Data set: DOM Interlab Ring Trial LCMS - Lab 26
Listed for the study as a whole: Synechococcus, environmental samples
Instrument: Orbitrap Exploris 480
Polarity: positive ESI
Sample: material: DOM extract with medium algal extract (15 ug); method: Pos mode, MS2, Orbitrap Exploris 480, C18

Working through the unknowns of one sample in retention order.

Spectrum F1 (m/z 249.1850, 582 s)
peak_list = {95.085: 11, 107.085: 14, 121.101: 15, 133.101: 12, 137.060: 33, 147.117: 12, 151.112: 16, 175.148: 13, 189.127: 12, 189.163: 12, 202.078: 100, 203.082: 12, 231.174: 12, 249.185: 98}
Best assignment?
Neutral losses: H2O to 231.174, C2H4O2 to 189.163. Fragment formulas: 151.112 C10H15O+, 137.060 C8H9O2+. Ion formula C16H25O2+; adduct and structure open.

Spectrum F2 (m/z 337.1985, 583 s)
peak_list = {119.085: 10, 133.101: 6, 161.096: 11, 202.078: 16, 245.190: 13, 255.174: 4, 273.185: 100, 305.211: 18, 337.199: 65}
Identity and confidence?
Best ion formula, uncertain: C17H30NaO5+. This ion alone may not settle the call.

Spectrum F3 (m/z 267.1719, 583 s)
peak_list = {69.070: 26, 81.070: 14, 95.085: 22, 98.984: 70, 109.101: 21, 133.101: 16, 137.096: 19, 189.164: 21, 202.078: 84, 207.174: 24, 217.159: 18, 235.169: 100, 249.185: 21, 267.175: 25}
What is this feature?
Ion formula C12H28O4P+; adduct and structure open. This scan alone may not settle the call.

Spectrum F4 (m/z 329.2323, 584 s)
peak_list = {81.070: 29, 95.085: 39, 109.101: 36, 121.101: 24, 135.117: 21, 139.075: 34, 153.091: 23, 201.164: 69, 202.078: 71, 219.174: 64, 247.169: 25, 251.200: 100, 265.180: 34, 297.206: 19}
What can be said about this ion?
Neutral losses: CH4O to 297.206. Fragment formulas: 251.200 C16H27O2+, 219.174 C15H23O+, 201.164 C15H21+. Likely formula C18H32O5 ([M+H]+, ion C18H33O5+).

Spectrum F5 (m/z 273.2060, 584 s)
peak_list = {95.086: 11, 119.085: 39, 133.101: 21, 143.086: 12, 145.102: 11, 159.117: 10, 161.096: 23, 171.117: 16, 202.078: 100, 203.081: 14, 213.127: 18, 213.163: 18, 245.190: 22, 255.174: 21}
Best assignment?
Main product ions: 171.117 C13H15+, 145.102 C11H13+, 143.086 C11H11+, 133.101 C10H13+, 119.085 C9H11+, 95.086 C7H11+. Likely formula C15H28O4 ([M+H]+, ion C15H29O4+).

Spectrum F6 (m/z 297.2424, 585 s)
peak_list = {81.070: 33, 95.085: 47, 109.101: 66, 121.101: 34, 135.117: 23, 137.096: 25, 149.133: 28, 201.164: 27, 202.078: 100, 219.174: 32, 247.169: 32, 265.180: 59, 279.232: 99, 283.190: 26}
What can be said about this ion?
Neutral losses: H2O to 279.232. Main product ions: 279.232 C18H31O2+, 109.101 C8H13+. Likely formula C18H32O3 ([M+H]+, ion C18H33O3+).

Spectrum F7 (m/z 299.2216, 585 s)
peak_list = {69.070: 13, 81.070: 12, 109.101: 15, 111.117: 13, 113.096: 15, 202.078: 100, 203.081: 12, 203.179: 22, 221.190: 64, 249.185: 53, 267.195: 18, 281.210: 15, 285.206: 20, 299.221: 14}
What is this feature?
Neutral losses: H2O to 281.210, CH4O to 267.195. Peaks explained: 249.185 C16H25O2+, 221.190 C15H25O+. Likely formula C17H30O4 ([M+H]+, ion C17H31O4+).

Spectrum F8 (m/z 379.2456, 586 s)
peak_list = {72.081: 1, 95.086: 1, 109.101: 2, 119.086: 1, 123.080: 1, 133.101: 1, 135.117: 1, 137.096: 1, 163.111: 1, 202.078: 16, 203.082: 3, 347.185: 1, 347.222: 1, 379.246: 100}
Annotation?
Best ion formula, uncertain: C20H36NaO5+. This ion alone may not settle the call.

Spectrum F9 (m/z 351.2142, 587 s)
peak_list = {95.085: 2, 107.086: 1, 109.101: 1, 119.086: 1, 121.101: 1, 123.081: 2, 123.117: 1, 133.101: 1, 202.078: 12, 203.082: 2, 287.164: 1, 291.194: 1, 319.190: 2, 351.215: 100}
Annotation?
Peaks explained: 123.081 C8H11O+, 95.085 C7H11+. Best ion formula, uncertain: C18H32NaO5+.

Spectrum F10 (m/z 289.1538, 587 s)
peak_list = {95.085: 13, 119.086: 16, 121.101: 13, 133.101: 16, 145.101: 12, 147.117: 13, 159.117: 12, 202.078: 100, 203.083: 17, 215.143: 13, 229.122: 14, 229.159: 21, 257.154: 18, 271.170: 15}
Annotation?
Ion formula C12H27NaO4P+; adduct and structure open. This ion alone may not settle the call.

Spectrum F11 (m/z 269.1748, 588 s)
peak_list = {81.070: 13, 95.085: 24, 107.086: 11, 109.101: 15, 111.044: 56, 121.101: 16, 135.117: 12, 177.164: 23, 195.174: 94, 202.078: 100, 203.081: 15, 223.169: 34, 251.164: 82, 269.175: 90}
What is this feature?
Neutral losses: H2O to 251.164, CH2O2 to 223.169, C2H2O3 to 195.174. Fragment formulas: 251.164 C15H23O3+, 223.169 C14H23O2+, 195.174 C13H23O+, 111.044 C6H7O2+. Ion formula C15H25O4+; adduct and structure open.

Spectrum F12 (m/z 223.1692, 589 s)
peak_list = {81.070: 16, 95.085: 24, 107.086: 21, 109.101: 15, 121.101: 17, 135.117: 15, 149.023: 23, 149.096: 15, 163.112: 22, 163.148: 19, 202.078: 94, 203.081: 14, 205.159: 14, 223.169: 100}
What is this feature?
Neutral losses: H2O to 205.159, C2H4O2 to 163.148. Assigned ions: 163.148 C12H19+, 163.112 C11H15O+, 121.101 C9H13+, 107.086 C8H11+, 95.085 C7H11+, 81.070 C6H9+. Ion formula C14H23O2+; adduct and structure open.

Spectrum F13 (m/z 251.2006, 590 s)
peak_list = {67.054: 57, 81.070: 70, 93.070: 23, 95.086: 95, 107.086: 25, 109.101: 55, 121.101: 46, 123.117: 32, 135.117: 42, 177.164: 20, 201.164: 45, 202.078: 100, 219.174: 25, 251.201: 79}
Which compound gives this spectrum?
Neutral losses: CH4O to 219.174. Ion formula C16H27O2+; adduct and structure open.

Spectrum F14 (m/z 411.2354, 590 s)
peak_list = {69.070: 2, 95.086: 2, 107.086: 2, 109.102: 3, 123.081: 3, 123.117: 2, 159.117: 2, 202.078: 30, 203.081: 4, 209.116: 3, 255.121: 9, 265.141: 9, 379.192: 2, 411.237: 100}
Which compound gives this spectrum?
Small ions: 159.117 C12H15+, 123.117 C9H15+, 123.081 C8H11O+, 109.102 C8H13+, 107.086 C8H11+, 95.086 C7H11+, 69.070 C5H9+. Formula candidates: C20H36NaO7+, score 0.22. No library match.

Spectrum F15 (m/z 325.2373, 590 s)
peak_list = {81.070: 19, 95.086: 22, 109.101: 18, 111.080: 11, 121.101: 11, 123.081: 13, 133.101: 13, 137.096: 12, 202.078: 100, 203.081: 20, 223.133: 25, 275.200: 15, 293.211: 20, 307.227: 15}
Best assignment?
Neutral losses: H2O to 307.227, CH4O to 293.211. Peaks explained: 293.211 C18H29O3+, 223.133 C13H19O3+, 95.086 C7H11+, 81.070 C6H9+. Likely formula C19H32O4 ([M+H]+, ion C19H33O4+).

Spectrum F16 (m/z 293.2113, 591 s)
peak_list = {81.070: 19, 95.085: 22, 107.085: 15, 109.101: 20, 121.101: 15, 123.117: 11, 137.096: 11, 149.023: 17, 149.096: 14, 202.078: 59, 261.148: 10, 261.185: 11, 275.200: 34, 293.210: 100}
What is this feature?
Neutral losses: H2O to 275.200, CH4O to 261.185. Ion formula C18H29O3+; adduct and structure open.

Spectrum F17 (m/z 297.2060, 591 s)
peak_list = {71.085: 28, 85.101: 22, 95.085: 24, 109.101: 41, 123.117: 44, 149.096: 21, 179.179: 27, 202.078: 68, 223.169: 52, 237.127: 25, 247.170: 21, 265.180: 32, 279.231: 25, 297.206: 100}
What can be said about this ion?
Neutral losses: CH4O to 265.180. Fragment formulas: 265.180 C16H25O3+, 223.169 C14H23O2+, 123.117 C9H15+, 109.101 C8H13+. Likely formula C17H28O4 ([M+H]+, ion C17H29O4+).

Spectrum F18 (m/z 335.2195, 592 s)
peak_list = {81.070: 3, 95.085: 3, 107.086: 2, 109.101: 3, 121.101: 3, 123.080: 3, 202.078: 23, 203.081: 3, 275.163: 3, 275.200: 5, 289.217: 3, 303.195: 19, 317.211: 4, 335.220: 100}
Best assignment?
Ion formula C18H32NaO4+; adduct and structure open. This ion alone may not settle the call.

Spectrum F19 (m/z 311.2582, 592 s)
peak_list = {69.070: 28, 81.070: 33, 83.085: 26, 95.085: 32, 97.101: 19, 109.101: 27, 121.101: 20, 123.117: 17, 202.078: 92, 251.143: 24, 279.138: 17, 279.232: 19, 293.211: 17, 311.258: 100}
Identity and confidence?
Neutral losses: CH4O to 279.232. Assigned ions: 95.085 C7H11+, 81.070 C6H9+. Ion formula C19H35O3+; adduct and structure open.

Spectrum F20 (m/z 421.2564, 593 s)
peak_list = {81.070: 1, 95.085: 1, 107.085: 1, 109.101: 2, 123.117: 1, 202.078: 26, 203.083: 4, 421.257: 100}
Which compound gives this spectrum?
Best ion formula, uncertain: C22H38NaO6+. This ion alone may not settle the call.

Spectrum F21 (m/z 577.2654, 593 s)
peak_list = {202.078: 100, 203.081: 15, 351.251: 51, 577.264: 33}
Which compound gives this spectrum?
Likely formula C25H46O11S ([M+Na]+, ion C25H46NaO11S+). Class: Glycerolipids. This scan alone may not settle the call.

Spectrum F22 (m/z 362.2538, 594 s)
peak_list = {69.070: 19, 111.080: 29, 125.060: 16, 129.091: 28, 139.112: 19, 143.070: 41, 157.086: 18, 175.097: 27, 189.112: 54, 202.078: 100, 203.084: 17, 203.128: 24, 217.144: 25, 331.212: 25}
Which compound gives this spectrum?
Neutral losses: CH5N to 331.212. Main product ions: 331.212 C17H31O6+, 189.112 C9H17O4+, 175.097 C8H15O4+, 143.070 C7H11O3+, 129.091 C7H13O2+, 111.080 C7H11O+. Likely formula C18H32O6 ([M+NH4]+, ion C18H36NO6+).

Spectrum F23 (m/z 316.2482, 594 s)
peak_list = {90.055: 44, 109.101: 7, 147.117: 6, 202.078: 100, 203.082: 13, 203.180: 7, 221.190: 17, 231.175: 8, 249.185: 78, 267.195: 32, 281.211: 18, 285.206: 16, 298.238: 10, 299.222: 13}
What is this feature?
Neutral losses: NH3 to 299.222, H2O to 298.238, CH5N to 285.206, H2O + NH3 to 281.211. Ion formula C17H34NO4+; adduct and structure open.

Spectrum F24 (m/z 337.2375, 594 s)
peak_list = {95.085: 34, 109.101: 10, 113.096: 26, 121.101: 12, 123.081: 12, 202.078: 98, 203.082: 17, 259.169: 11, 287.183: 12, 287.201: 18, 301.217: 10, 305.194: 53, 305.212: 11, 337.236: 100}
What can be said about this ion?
Neutral losses: CH4O to 305.212, 2 H2O to 301.217. Peaks explained: 287.201 C19H27O2+, 123.081 C8H11O+, 113.096 C7H13O+, 95.085 C7H11+. Likely formula C20H32O4 ([M+H]+, ion C20H33O4+).

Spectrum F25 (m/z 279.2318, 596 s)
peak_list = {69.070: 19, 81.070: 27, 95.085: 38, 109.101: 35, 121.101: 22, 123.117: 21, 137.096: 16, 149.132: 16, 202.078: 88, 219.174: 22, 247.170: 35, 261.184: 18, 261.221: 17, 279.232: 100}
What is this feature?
Neutral losses: H2O to 261.221. Peaks explained: 219.174 C15H23O+, 109.101 C8H13+, 95.085 C7H11+, 81.070 C6H9+. Ion formula C18H31O2+; adduct and structure open.

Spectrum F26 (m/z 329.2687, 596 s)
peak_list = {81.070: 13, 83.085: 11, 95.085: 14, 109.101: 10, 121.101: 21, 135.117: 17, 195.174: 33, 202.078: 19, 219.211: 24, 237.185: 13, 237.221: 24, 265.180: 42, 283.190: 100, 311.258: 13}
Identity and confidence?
Neutral losses: H2O to 311.258. Ion formula C19H37O4+; adduct and structure open. This scan alone may not settle the call.

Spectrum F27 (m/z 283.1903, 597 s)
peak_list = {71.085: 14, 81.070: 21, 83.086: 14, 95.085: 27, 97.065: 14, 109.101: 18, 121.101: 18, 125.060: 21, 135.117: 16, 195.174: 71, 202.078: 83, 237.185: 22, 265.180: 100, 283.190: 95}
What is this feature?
Neutral losses: H2O to 265.180, CH2O2 to 237.185. Fragments: 265.180 C16H25O3+, 195.174 C13H23O+. Likely formula C16H26O4 ([M+H]+, ion C16H27O4+).

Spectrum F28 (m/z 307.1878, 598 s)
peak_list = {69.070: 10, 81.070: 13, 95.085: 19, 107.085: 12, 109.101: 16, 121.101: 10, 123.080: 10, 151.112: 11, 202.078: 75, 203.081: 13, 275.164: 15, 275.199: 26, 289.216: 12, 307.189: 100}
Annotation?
Main product ions: 109.101 C8H13+, 95.085 C7H11+, 81.070 C6H9+. Best ion formula, uncertain: C16H28NaO4+.

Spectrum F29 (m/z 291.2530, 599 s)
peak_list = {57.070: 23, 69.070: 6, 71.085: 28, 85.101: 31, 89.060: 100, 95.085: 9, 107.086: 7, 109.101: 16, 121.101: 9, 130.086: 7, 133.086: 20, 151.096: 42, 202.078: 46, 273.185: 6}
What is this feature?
Assigned ions: 151.096 C6H15O4+, 85.101 C6H13+, 71.085 C5H11+. [M+H]+ of C16H34O4; a weak lead is 2-[2-(2-decoxyethoxy)ethoxy]ethanol, CCCCCCCCCCOCCOCCOCCO or something close to it.
Structure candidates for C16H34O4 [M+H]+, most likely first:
  0.63 2-[2-(2-decoxyethoxy)ethoxy]ethanol, CCCCCCCCCCOCCOCCOCCO
  0.04 2-[2-(2-decan-2-yloxyethoxy)ethoxy]ethanol, CCCCCCCCC(C)OCCOCCOCCO
  0.33 something else
